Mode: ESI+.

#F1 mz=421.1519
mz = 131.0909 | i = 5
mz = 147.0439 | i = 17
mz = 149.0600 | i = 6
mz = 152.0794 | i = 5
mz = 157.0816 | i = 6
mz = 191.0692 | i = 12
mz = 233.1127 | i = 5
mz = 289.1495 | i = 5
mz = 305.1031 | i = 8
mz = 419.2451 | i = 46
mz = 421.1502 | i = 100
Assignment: Tentative composition C19H26NaO9+. Another ion of the same compound would help confirm this. Retention time: 4.5 min.

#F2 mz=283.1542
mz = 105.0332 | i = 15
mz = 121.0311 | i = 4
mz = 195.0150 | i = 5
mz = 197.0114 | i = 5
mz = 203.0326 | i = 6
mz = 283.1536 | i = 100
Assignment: Tentative composition C15H23O5+. Retention time: 4.6 min.

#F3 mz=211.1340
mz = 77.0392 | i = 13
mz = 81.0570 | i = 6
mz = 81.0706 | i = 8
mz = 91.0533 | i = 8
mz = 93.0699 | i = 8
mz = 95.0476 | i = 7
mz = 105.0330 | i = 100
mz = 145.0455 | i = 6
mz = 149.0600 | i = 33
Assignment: Likely formula C12H18O3 ([M+H]+, ion C12H19O3+). This scan alone may not settle the call. Confidence 0.71. Retention time: 5.0 min.
Fragment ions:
  149.0600 C9H9O2+ (C3H10O lost)
  105.0330 C7H5O+ (C5H14O2 lost)
  95.0476 C6H7O+ (C6H12O2 lost)
  93.0699 C7H9+ (C5H10O3 lost)
  91.0533 C7H7+ (C5H12O3 lost)
  81.0706 C6H9+ (C6H10O3 lost)
  77.0392 C6H5+ (C6H14O3 lost)

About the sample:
Organism or sample type: Homo sapiens
Instrument: maXis
Clinical group: pregnant
Method: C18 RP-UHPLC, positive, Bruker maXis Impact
Material: rectal swab
Treatment: before probiotic supplement
Project: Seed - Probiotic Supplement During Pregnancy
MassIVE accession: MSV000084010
